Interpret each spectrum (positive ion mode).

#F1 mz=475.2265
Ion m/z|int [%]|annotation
70.065|4|C4H8N+
85.051|5|
98.025|4|C4H4NO2+
104.049|6|C7H6N+
110.074|4|
111.059|4|
153.075|4|
169.133|7|C9H17N2O+
171.079|10|
172.079|11|C8H14NOS+
173.052|4|
181.098|4|
183.113|5|C9H15N2O2+
188.072|5|C11H10NO2+
197.158|4|
199.067|4|
201.116|5|C8H17N4S+
205.065|5|
215.131|4|
217.134|4|
217.770|4|
219.077|25|C11H11N2O3+
220.074|6|
229.061|6|
229.156|100|
230.156|15|
243.141|4|C13H23O2S+
261.124|6|
262.093|5|C10H16NO7+
264.119|5|
299.157|4|
304.172|5|
363.680|5|
398.143|5|
406.029|6|
421.693|5|
Annotation: Ion C20H35N4O7S+, likely [M+H]+ of C20H34N4O7S; structure open. This scan alone may not settle the call. tR 147 s.
Candidates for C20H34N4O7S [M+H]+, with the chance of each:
  CCC(C)C(NC(=O)C1CCCN1C(=O)C(CCSC)NC(=O)C(N)CC(=O)O)C(=O)O (in silico): 8%
  CSCCC(NC(=O)C(N)CC(=O)O)C(=O)N1CCCC1C(=O)NC(CC(C)C)C(=O)O (in silico): 3%
  not listed: 89%

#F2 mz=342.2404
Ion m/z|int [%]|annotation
70.068|7|
84.084|10|
86.094|8|
87.091|8|C4H11N2+
126.063|5|
140.147|5|
142.048|5|
144.043|6|C9H6NO+
177.049|7|
181.041|5|
183.148|16|C10H19N2O+
184.108|6|C8H14N3O2+
191.796|7|
199.112|7|C14H15O+
206.052|6|
223.031|5|
225.169|5|
227.973|6|
229.155|100|C11H21N2O3+
230.154|8|C15H20NO+
235.118|6|
236.155|5|
239.112|5|
243.070|7|
246.112|7|
254.157|5|
261.072|5|
268.055|5|
273.135|6|
276.983|6|
297.132|6|
306.980|7|
313.150|6|
317.045|5|
319.137|6|
320.722|6|
Annotation: Ion formula probably C17H32N3O4+. tR 147 s.
Candidates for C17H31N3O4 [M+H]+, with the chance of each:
  diprotin A, CCC(C)C(N)C(=O)N1CCCC1C(=O)NC(C(=O)O)C(C)CC: 30%
  CCC(C)C(N)C(=O)N1CCC(C(=O)NC(C(=O)O)C(C)C)CC1: 3%
  not listed: 67%

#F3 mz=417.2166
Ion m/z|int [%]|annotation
70.070|7|
87.055|4|
93.060|3|
116.072|12|C5H10NO2+
120.081|5|C8H10N+
127.086|30|C6H11N2O+
136.051|3|
138.057|3|
150.058|3|
154.075|4|
155.081|100|C7H11N2O2+
156.085|6|
157.048|3|
173.136|3|
176.016|3|
197.094|4|
216.075|3|
218.100|3|
226.155|3|
235.099|3|
252.078|3|
261.114|3|
263.143|7|C19H19O+
274.156|6|C15H20N3O2+
282.142|4|
289.009|7|
302.142|4|
305.018|3|
307.022|4|
322.116|3|
337.148|3|
349.097|3|
360.176|3|
370.163|3|
372.202|3|
415.200|3|
Annotation: Ion C21H29N4O5+, likely [M+H]+ of C21H28N4O5; structure open. This scan alone may not settle the call. tR 149 s.
Candidates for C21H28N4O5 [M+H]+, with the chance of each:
  NC(Cc1ccccc1)C(=O)N1CCCC1C(=O)NCC(=O)N1CCCC1C(=O)O: 5%
  NCC(=O)N1CCCC1C(=O)NC(Cc1ccccc1)C(=O)N1CCCC1C(=O)O (in silico): 4%
  O=C(CNC(=O)C1CCCN1)NC(Cc1ccccc1)C(=O)N1CCCC1C(=O)O (in silico): 3%
  not listed: 88%

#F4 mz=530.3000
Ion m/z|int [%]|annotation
70.076|5|
84.084|5|
109.079|6|
120.074|6|
127.086|12|C6H11N2O+
154.106|7|
155.082|40|C7H11N2O2+
156.086|7|
170.138|6|
179.090|6|C7H15O5+
183.079|6|
213.115|6|
217.135|8|C13H17N2O+
218.140|6|
219.126|6|
219.835|6|
229.153|100|C11H21N2O3+
230.153|8|C15H20NO+
235.079|5|
244.086|6|C16H10N3+
245.139|13|
247.083|6|C11H11N4O3+
259.119|6|
284.143|7|
285.148|6|C18H21O3+
286.173|10|
300.154|6|C13H22N3O5+
302.154|10|
326.650|7|
365.212|7|C24H29O3+
376.221|6|
379.157|7|
383.231|6|
406.195|6|C20H28N3O6+
446.848|6|
530.295|7|C27H40N5O6+ (precursor)
Annotation: [M+H]+ of C27H39N5O6; a weak lead is CCC(C)C(NC(=O)C1CCCN1C(=O)CNC(=O)C1CCCN1C(=O)C(N)Cc1ccccc1)C(=O)O or something close to it. This scan alone may not settle the call. tR 151 s.
Candidates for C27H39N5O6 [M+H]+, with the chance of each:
  CCC(C)C(NC(=O)C1CCCN1C(=O)CNC(=O)C1CCCN1C(=O)C(N)Cc1ccccc1)C(=O)O: 33%
  CC(C)CC(NC(=O)C1CCCN1C(=O)CNC(=O)C1CCCN1C(=O)C(N)Cc1ccccc1)C(=O)O (in silico): 7%
  CCC(C)C(NC(=O)C1CCCN1C(=O)C(Cc1ccccc1)NC(=O)C1CCCN1C(=O)CN)C(=O)O: 3%
  not listed: 57%

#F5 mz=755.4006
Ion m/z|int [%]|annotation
86.097|5|C5H12N+
110.067|3|
115.087|3|
167.083|13|C8H11N2O2+
183.148|9|C10H19N2O+
184.106|10|
195.076|6|
212.103|62|C9H14N3O3+
213.108|11|
229.154|100|
230.161|6|C9H20N5O2+
264.142|3|
288.153|4|
292.120|4|
300.118|4|
308.153|4|
309.149|11|
316.147|3|
317.151|5|
325.193|8|
326.189|5|
343.198|7|
351.134|3|
397.141|7|
413.203|3|
414.174|4|
424.228|4|
439.284|4|
440.249|57|
441.250|15|
461.672|3|
491.160|3|
499.254|3|
527.250|6|
553.331|3|
625.260|3|
Annotation: Ion C33H55N8O12+, likely [M+H]+ of C33H54N8O12; structure open. tR 151 s.

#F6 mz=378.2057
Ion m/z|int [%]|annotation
70.065|44|C4H8N+
86.100|39|
87.055|15|C3H7N2O+
102.054|8|C4H8NO2+
115.050|16|C4H7N2O2+
120.081|13|C8H10N+
125.070|34|C6H9N2O+
137.073|9|
139.089|11|
149.076|8|
150.049|11|
157.061|44|C6H9N2O3+
167.081|39|C8H11N2O2+
175.069|41|C6H11N2O4+
178.052|16|
178.121|8|C11H16NO+
179.047|10|
183.148|16|C10H19N2O+
184.108|20|C8H14N3O2+
195.074|17|C9H11N2O3+
201.123|9|C9H17N2O3+
203.064|31|C7H11N2O5+
204.062|9|C6H10N3O5+
212.103|66|C9H14N3O3+
213.104|11|
229.156|100|C11H21N2O3+
230.151|27|
239.146|10|C17H19O+
263.143|12|
264.126|9|
288.157|8|
292.131|10|
298.143|10|
300.112|8|
309.141|21|C15H21N2O5+ (loss of C4H7N)
310.093|16|
Annotation: Ion formula probably C19H28N3O5+. This scan alone may not settle the call. tR 153 s.

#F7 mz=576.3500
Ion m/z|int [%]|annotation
104.047|9|
110.074|52|
120.046|10|
155.080|9|C7H11N2O2+
162.088|10|C5H12N3O3+
169.142|13|
178.135|26|
183.150|43|C10H19N2O+
184.072|9|C7H10N3O3+
191.064|10|
206.117|10|
211.146|47|
213.130|10|
223.155|100|
224.154|31|
229.154|70|C11H21N2O3+
239.092|10|
242.119|12|
244.130|10|
245.123|10|C9H17N4O4+
251.151|83|
252.154|25|
271.085|10|
300.161|10|
326.210|45|
327.319|10|C17H39N6+
348.196|16|
390.120|11|
414.187|9|C23H28NO6+
418.153|9|
428.195|10|
461.280|21|C24H37N4O5+
462.793|12|
492.745|12|
560.281|10|
574.242|15|
Annotation: Ion formula probably C28H46N7O6+. tR 157 s.
Candidates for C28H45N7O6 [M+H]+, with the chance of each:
  CC(C)CC(NC(=O)C1CCCN1C(=O)C(CC(C)C)NC(=O)C(N)Cc1cnc[nH]1)C(=O)N1CCCC1C(=O)O: 11%
  CC(C)CC(N)C(=O)NC(Cc1cnc[nH]1)C(=O)N1CCCC1C(=O)NC(CC(C)C)C(=O)N1CCCC1C(=O)O (in silico): 9%
  CCC(C)C(NC(=O)C1CCCN1C(=O)C(NC(=O)C(N)Cc1cnc[nH]1)C(C)CC)C(=O)N1CCCC1C(=O)O (in silico): 3%
  not listed: 77%

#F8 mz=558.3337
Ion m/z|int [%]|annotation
70.065|3|
98.062|4|
120.081|2|
171.148|6|
172.147|3|
195.116|4|C15H15+
217.133|3|
263.138|100|C14H19N2O3+
264.142|12|
265.139|2|
314.193|2|
360.192|98|C19H26N3O4+
361.194|23|
362.201|4|
Annotation: Likely CC(C)C(N)C(=O)NC(C(=O)N1CCCC1C(=O)N1CCCC1C(=O)NC(Cc1ccccc1)C(=O)O)C(C)C or a close isomer (C29H43N5O6, [M+H]+). Class: Polypeptides. tR 161 s.
Candidates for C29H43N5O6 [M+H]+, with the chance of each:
  CC(C)C(N)C(=O)NC(C(=O)N1CCCC1C(=O)N1CCCC1C(=O)NC(Cc1ccccc1)C(=O)O)C(C)C: 77%
  not listed: 23%

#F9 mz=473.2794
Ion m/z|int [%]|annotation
70.069|4|
158.088|3|
181.143|3|
183.148|3|
195.116|4|
211.148|4|C16H19+
213.120|5|C5H17N4O5+
215.081|4|
217.133|43|C13H17N2O+
222.023|3|
229.154|100|C11H21N2O3+
230.163|7|C14H20N3+
235.108|3|
245.125|13|C9H17N4O4+
252.158|3|
253.121|3|
262.072|4|
276.071|3|
276.145|3|
281.161|4|
294.122|5|
296.143|6|C22H18N+
297.153|3|
307.046|3|
317.079|3|
318.090|3|
321.098|4|
337.089|3|
337.229|3|
354.043|3|
357.084|3|
368.851|4|
376.233|5|
388.673|5|
425.286|3|
454.167|5|
Annotation: Ion C25H37N4O5+, likely [M+H]+ of C25H36N4O5; structure open. This scan alone may not settle the call. tR 165 s.
Candidates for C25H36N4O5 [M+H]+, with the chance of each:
  CCC(C)C(NC(=O)C1CCCN1C(=O)C(Cc1ccccc1)NC(=O)C1CCCN1)C(=O)O (in silico): 17%
  CC(C)CC(NC(=O)C1CCCN1C(=O)C(Cc1ccccc1)NC(=O)C1CCCN1)C(=O)O (in silico): 3%
  not listed: 80%

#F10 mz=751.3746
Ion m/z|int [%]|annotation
120.074|6|
136.080|16|
166.086|35|C9H12NO2+
169.128|20|
181.100|7|C14H13+
197.131|31|
209.089|10|C5H13N4O5+
212.125|6|C6H18N3O5+
215.144|7|C15H19O+
229.155|10|C11H21N2O3+
233.125|42|C8H17N4O4+
234.140|12|
245.113|6|
261.125|51|
262.126|11|
263.141|100|
264.138|24|C18H18NO+
279.129|8|C9H19N4O6+
305.050|6|
326.171|44|
327.189|9|
341.798|7|
342.172|14|
360.194|34|
369.157|9|
374.189|7|
392.175|14|
461.235|19|
462.256|6|
489.234|65|
490.232|20|
497.367|10|
501.555|8|
536.223|6|
588.314|20|
751.373|8|C38H51N6O10+ (precursor)
Annotation: [M+H]+ of C38H50N6O10; a weak lead is CC(C)C(NC(=O)C1CCCN1C(=O)C(N)Cc1ccc(O)cc1)C(=O)NC(CCC(=O)O)C(=O)N1CCCC1C(=O)NC(Cc1ccccc1)C(=O)O or something close to it. This scan alone may not settle the call. tR 166 s.
Candidates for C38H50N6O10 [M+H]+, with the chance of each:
  CC(C)C(NC(=O)C1CCCN1C(=O)C(N)Cc1ccc(O)cc1)C(=O)NC(CCC(=O)O)C(=O)N1CCCC1C(=O)NC(Cc1ccccc1)C(=O)O: 59%
  not listed: 41%

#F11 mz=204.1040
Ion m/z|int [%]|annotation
93.030|5|
104.047|6|
116.054|6|
120.049|7|
130.066|16|C9H8N+ (loss of C3H6O2)
158.072|6|
158.922|4|
159.066|100|
160.071|11|
162.057|10|
163.059|4|
172.077|14|C11H10NO+ (loss of CH4O)
175.062|22|
179.056|6|
184.072|6|
200.987|4|
202.124|22|
204.104|16|C12H14NO2+ (precursor)
Annotation: Ion formula probably C12H14NO2+. tR 167 s.
Candidates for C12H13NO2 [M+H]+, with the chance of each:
  1-hydroxy-2-propylquinolin-4-one, CCCc1cc(=O)c2ccccc2n1O: 46%
  not listed: 54%

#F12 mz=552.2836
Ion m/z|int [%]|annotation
127.088|22|C6H11N2O+
155.082|16|
183.150|35|C10H19N2O+
184.107|10|
195.076|15|
197.891|18|
208.006|12|
211.141|34|
227.175|18|
229.155|94|
230.154|13|C15H20NO+
237.166|10|C18H21+
256.051|13|
276.125|10|
283.138|11|
307.215|12|
309.150|12|
326.196|25|
333.157|13|
337.218|11|
342.138|38|
352.164|11|
383.165|19|
391.671|13|
394.210|15|
408.267|11|
412.710|13|
439.197|80|
448.166|15|
462.684|14|
470.138|12|
483.240|13|
490.004|13|
530.351|10|
537.243|10|
552.282|100|C27H39N5NaO6+ (precursor)
Annotation: [M+Na]+ of C27H39N5O6; a weak lead is CCC(C)C(NC(=O)C1CCCN1C(=O)CNC(=O)C1CCCN1C(=O)C(N)Cc1ccccc1)C(=O)O or something close to it. Class: Polypeptides. This ion alone may not settle the call. tR 172 s.

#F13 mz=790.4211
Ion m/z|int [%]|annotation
70.068|3|
120.082|14|C8H10N+
127.090|3|
136.075|15|C8H10NO+
155.082|16|C7H11N2O2+
183.142|4|
217.139|8|C7H17N6O2+
218.145|4|
229.154|81|C11H21N2O3+
230.157|10|
233.130|16|C13H17N2O2+
234.132|7|
240.167|10|C7H22N5O4+
245.130|8|
252.130|9|C7H18N5O5+
261.121|21|
262.125|3|
268.167|4|
286.177|36|
287.179|9|
337.221|8|
371.206|3|
383.228|100|
384.227|18|
385.233|7|
390.183|5|
408.190|14|
409.179|3|
477.249|3|
506.235|4|
530.298|14|
531.303|7|
562.263|8|
566.181|3|
627.352|6|
790.416|28|C41H56N7O9+ (precursor)
Annotation: Likely CCC(C)C(NC(=O)C1CCCN1C(=O)CNC(=O)C1CCCN1C(=O)C(Cc1ccccc1)NC(=O)C1CCCN1C(=O)C(N)Cc1ccc(O)cc1)C(=O)O or a close isomer (C41H55N7O9, [M+H]+). tR 178 s.
Candidates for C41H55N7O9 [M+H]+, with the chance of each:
  CCC(C)C(NC(=O)C1CCCN1C(=O)CNC(=O)C1CCCN1C(=O)C(Cc1ccccc1)NC(=O)C1CCCN1C(=O)C(N)Cc1ccc(O)cc1)C(=O)O: 72%
  not listed: 28%

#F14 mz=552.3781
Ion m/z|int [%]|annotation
70.068|3|
115.091|4|
119.050|3|
183.151|39|C10H19N2O+
211.041|3|
211.144|59|C11H19N2O2+
227.124|4|
229.154|100|C11H21N2O3+
230.150|12|C10H20N3O3+
233.099|4|
244.127|9|
249.202|4|
266.050|5|C9H8N5O5+
286.138|4|
289.100|4|
292.023|6|
303.117|5|C24H15+
313.164|4|C16H25O6+
322.161|4|
324.224|21|C12H30N5O5+
326.207|4|
330.162|4|
333.168|3|
339.986|4|
341.191|4|
342.240|6|
410.356|4|
414.122|4|
425.221|5|
439.188|4|
440.203|4|
442.265|3|
492.164|3|
498.235|4|
523.269|4|
537.213|4|
Annotation: Ion formula probably C28H50N5O6+. tR 178 s.
Candidates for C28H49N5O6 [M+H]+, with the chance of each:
  CCC(C)C(N)C(=O)N1CCCC1C(=O)NC(C(=O)N1CCCC1C(=O)NC(C(=O)O)C(C)CC)C(C)CC (in silico): 18%
  not listed: 82%

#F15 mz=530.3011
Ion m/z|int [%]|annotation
99.057|8|C4H7N2O+
127.088|8|C6H11N2O+
155.079|20|
156.083|7|
181.101|9|C14H13+
183.150|13|C10H19N2O+
217.128|14|C8H17N4O3+
229.154|100|C11H21N2O3+
230.151|16|C10H20N3O3+
231.157|8|
239.072|7|C15H11O3+
244.117|8|
245.133|12|C19H17+
256.163|7|
259.048|11|
273.072|10|
274.149|9|C10H20N5O4+
284.136|8|
286.046|7|C13H8N3O5+
286.171|13|C8H24N5O6+
303.117|8|
309.135|7|
333.145|7|C17H21N2O5+
354.188|8|
360.175|8|
364.726|8|
366.957|9|
367.116|9|
381.694|11|
383.227|10|
407.122|8|
412.166|9|
413.656|11|
425.221|8|
467.178|7|
476.176|9|
Annotation: [M+H]+ of C27H39N5O6; a weak lead is CCC(C)C(NC(=O)C1CCCN1C(=O)CNC(=O)C1CCCN1C(=O)C(N)Cc1ccccc1)C(=O)O or something close to it. This scan alone may not settle the call. tR 180 s.
Candidates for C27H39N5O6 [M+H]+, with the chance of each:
  CCC(C)C(NC(=O)C1CCCN1C(=O)CNC(=O)C1CCCN1C(=O)C(N)Cc1ccccc1)C(=O)O: 33%
  CC(C)CC(NC(=O)C1CCCN1C(=O)CNC(=O)C1CCCN1C(=O)C(N)Cc1ccccc1)C(=O)O (in silico): 7%
  CCC(C)C(NC(=O)C1CCCN1C(=O)C(Cc1ccccc1)NC(=O)C1CCCN1C(=O)CN)C(=O)O: 3%
  not listed: 57%

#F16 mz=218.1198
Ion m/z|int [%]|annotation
120.060|8|
122.017|8|
123.054|5|
128.067|6|
130.065|22|C9H8N+ (loss of C4H8O2)
144.041|7|
147.066|10|
158.057|35|
159.068|100|
160.074|5|
162.055|32|C9H8NO2+ (loss of C4H8)
173.086|7|
175.063|29|
176.073|19|
181.049|5|
186.083|8|
187.062|14|
200.084|10|
202.082|7|
216.112|9|
218.119|40|
Annotation: Ion C13H16NO2+, likely [M+H]+ of C13H15NO2; structure open. This scan alone may not settle the call. tR 180 s.
Candidates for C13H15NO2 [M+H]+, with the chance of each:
  2-butyl-1-hydroxyquinolin-4-one, CCCCc1cc(=O)c2ccccc2n1O: 10%
  CC(C)Cc1cc(=O)c2ccccc2n1O (in silico): 4%
  not listed: 86%

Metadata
Source: Pseudomonas aeruginosa
MS platform: microTOF LC
Study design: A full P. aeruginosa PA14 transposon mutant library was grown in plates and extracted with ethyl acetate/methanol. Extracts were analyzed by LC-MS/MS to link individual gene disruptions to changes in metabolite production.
Extract: ethyl acetate/methanol
Genotype: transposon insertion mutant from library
Strain: PA14
Title: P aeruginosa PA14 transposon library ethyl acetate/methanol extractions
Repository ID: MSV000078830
